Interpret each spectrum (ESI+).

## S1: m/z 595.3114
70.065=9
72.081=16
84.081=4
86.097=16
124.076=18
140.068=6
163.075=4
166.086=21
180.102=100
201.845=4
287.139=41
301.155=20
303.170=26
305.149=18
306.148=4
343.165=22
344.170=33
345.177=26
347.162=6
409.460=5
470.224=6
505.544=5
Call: Low-mass fragments fit 124.076 C7H10NO+, 86.097 C5H12N+, 72.081 C4H10N+, 70.065 C4H8N+. No confident formula. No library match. RT 4.2 min.

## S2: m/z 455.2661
59.050=14 <C3H7O+>
84.081=7 <C5H10N+>
86.097=7 <C5H12N+>
108.081=2
123.091=16 <C7H11N2+>
124.076=14 <C7H10NO+>
131.070=22 <C6H11O3+>
142.939=3
165.102=74 <C9H13N2O+>
166.086=18 <C9H12NO2+>
180.102=100 <C10H14NO2+>
303.170=34 <C17H23N2O3+>
304.173=2
330.137=3
330.182=9 <C18H24N3O3+>
332.114=7
Call: Ion C25H35N4O4+, likely [M+H]+ of C25H34N4O4; structure open. RT 4.2 min.

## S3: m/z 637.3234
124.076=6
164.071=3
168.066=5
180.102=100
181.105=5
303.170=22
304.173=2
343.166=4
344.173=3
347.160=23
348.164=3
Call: Low-mass fragments fit 168.066 C8H10NO3+, 124.076 C7H10NO+. No confident formula. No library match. RT 4.3 min.

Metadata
Sample origin: Homo sapiens
Instrument: Q Exactive
Preparation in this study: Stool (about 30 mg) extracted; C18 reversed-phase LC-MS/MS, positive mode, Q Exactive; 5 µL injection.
Study design: Human stool samples from people with inflammatory bowel disease were analysed by untargeted LC-MS/MS in positive mode. The set includes solvent blanks, washes, standard mixes and a QC.
Material: feces
Clinical group: inflammatory bowel disease
Method: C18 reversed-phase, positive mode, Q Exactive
Dataset: SEED - Hyperbaric
MassIVE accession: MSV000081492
